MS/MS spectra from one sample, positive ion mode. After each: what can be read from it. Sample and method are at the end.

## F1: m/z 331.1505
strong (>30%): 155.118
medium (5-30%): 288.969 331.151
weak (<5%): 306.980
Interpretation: Likely formula C14H22N2O7 ([M+H]+, ion C14H23N2O7+). A better scan would help confirm this. Estimated probability 0.76. Collision energy 25.
Assigned peaks: m/z 331.151 precursor | m/z 155.118 C8H15N2O+

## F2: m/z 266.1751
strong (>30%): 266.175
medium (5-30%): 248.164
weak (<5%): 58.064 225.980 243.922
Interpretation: Likely formula C15H23NO3 ([M+H]+, ion C15H24NO3+). Estimated probability 0.84. Collision energy 10.
Assigned peaks: m/z 266.175 precursor | m/z 248.164 C15H22NO2+ loss of H2O

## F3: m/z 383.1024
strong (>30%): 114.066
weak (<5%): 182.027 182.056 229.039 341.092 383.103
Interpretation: Tentative formulas, best first: C15H19N4O6S+ (score 0.79, explains 95%). The first would be C15H18N4O6S as [M+H]+. Assuming C15H19N4O6S+: fragments: 182.056 C7H8N3O3+, 114.066 C4H8N3O+. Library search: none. Collision energy 30.

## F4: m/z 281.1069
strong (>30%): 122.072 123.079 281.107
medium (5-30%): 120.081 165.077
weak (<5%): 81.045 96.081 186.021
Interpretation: [M+H]+ of C12H16N4O2S; best candidate, uncertain: Cc1ncc(Cn2c(C)c(CCO)sc2=O)c(N)n1. Estimated probability 0.65. Collision energy 30.
Candidates for C12H16N4O2S [M+H]+, with the chance of each: Cc1ncc(Cn2c(C)c(CCO)sc2=O)c(N)n1 0.65 | none of these 0.35
Assigned peaks: m/z 281.107 precursor | m/z 165.077 C7H9N4O+ | m/z 123.079 C6H9N3+• | m/z 122.072 C6H8N3+ | m/z 120.081 C8H10N+ | m/z 81.045 C4H5N2+

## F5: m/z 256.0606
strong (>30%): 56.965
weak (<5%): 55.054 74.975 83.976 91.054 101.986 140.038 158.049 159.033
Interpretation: Probably not a sample metabolite as such: calcium adduct ion, CaC8H14N3O4+. Estimated probability 0.64. Collision energy 80.

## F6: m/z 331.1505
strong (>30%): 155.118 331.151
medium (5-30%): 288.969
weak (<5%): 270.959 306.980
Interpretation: Likely formula C14H22N2O7 ([M+H]+, ion C14H23N2O7+). A better scan would help confirm this. Estimated probability 0.76. Collision energy 15.
Assigned peaks: m/z 331.151 precursor | m/z 155.118 C8H15N2O+

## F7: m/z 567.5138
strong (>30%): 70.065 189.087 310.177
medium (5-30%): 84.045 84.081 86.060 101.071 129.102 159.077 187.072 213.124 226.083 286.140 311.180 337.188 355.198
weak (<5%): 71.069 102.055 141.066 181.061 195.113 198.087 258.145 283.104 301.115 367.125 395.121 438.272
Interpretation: Fragments with one fitting formula: 159.077 C6H11N2O3+, 129.102 C6H13N2O+, 101.071 C4H9N2O+, 86.060 C4H8NO+, 84.081 C5H10N+, 84.045 C4H6NO+, 70.065 C4H8N+. Possible markers: 70.065 (proline immonium). No confident formula. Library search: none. Collision energy 30.

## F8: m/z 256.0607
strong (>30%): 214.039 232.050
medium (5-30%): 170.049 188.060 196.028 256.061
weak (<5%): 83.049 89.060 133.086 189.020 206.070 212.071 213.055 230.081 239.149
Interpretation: Tentative composition C9H15NNaO4S+. This ion alone may not settle the call. Some main peaks are unassigned, so the spectrum may be mixed. Collision energy 20.

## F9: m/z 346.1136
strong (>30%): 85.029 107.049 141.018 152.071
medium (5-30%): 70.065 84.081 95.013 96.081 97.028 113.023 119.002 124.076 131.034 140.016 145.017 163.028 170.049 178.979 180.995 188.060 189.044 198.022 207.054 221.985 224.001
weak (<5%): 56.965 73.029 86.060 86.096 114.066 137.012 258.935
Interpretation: Likely formula C14H19NO9 ([M+H]+, ion C14H20NO9+). Likely class: Organooxygen compounds. Estimated probability 0.86. Collision energy 40.
Assigned peaks: m/z 152.071 C8H10NO2+ | m/z 141.018 C6H5O4+ | m/z 131.034 C5H7O4+ | m/z 124.076 C7H10NO+ | m/z 113.023 C5H5O3+ | m/z 107.049 C7H7O+ | m/z 97.028 C5H5O2+ | m/z 96.081 C6H10N+ | m/z 95.013 C5H3O2+ | m/z 85.029 C4H5O2+ | m/z 84.081 C5H10N+ | m/z 73.029 C3H5O2+ | m/z 70.065 C4H8N+

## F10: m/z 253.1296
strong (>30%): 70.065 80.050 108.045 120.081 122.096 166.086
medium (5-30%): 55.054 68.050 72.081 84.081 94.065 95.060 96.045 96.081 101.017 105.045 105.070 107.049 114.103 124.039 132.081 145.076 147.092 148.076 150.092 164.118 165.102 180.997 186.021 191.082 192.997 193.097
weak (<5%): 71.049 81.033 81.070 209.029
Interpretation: Tentative composition C11H17N4O3+. A better scan would help confirm this. Estimated probability 0.72. Collision energy 40.
Assigned peaks: m/z 193.097 C10H13N2O2+ loss of CH4N2O | m/z 191.082 C10H11N2O2+ loss of CH6N2O | m/z 166.086 C9H12NO2+ loss of C2H5N3O | m/z 165.102 C9H13N2O+ loss of C2H4N2O2 | m/z 164.118 C9H14N3+ loss of C2H3NO3 | m/z 150.092 C9H12NO+ | m/z 148.076 C9H10NO+ | m/z 147.092 C9H11N2+ | m/z 145.076 C9H9N2+ | m/z 132.081 C9H10N+ | m/z 124.039 C6H6NO2+ | m/z 122.096 C8H12N+ | m/z 120.081 C8H10N+ | m/z 114.103 C5H12N3+ | m/z 108.045 C6H6NO+ | m/z 107.049 C7H7O+ | m/z 105.070 C8H9+ | m/z 105.045 C6H5N2+ | m/z 96.081 C6H10N+ | m/z 96.045 C5H6NO+ | m/z 95.060 C5H7N2+ | m/z 94.065 C6H8N+ | m/z 84.081 C5H10N+ | m/z 81.070 C6H9+ | m/z 81.033 C5H5O+ | m/z 80.050 C5H6N+ | m/z 72.081 C4H10N+ | m/z 71.049 C4H7O+ | m/z 70.065 C4H8N+ | m/z 68.050 C4H6N+ | m/z 55.054 C4H7+

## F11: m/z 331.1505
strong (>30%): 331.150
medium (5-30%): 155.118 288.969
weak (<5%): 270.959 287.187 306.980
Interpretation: Likely formula C14H22N2O7 ([M+H]+, ion C14H23N2O7+). A better scan would help confirm this. Estimated probability 0.76. Collision energy 10.
Assigned peaks: m/z 331.150 precursor | m/z 155.118 C8H15N2O+

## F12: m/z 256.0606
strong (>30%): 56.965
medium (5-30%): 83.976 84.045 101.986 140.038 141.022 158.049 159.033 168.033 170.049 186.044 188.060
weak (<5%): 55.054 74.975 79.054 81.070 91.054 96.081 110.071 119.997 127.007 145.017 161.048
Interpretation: Probably not a sample metabolite as such: calcium adduct ion, CaC8H14N3O4+. Estimated probability 0.64. Collision energy 60.

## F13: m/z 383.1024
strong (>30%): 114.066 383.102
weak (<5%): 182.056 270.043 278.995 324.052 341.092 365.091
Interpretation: Tentative formulas, best first: C15H19N4O6S+ (score 0.71, explains 96%). The first would be C15H18N4O6S as [M+H]+. Assuming C15H19N4O6S+: fragments: 341.092 C13H17N4O5S+, 182.056 C7H8N3O3+, 114.066 C4H8N3O+. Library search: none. Collision energy 15.

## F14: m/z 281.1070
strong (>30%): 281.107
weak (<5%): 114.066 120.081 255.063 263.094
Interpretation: [M+H]+ of C12H16N4O2S; best candidate, uncertain: Cc1ncc(Cn2c(C)c(CCO)sc2=O)c(N)n1. A better scan would help confirm this. Estimated probability 0.60. Collision energy 10.
Candidates for C12H16N4O2S [M+H]+, with the chance of each: Cc1ncc(Cn2c(C)c(CCO)sc2=O)c(N)n1 0.60 | none of these 0.40
Assigned peaks: m/z 281.107 precursor | m/z 120.081 C8H10N+ | m/z 114.066 C4H8N3O+

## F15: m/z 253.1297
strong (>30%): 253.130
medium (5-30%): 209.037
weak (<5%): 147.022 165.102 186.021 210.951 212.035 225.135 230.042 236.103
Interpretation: Tentative composition C11H17N4O3+. A better scan would help confirm this. Collision energy 10.

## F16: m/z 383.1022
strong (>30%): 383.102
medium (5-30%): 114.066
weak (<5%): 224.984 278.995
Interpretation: Tentative composition C18H16ClN6O2+. Estimated probability 0.64. Collision energy 10.
Assigned peaks: m/z 383.102 precursor | m/z 114.066 C4H8N3O+

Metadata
Species named by the depositors: Homo sapiens
Study: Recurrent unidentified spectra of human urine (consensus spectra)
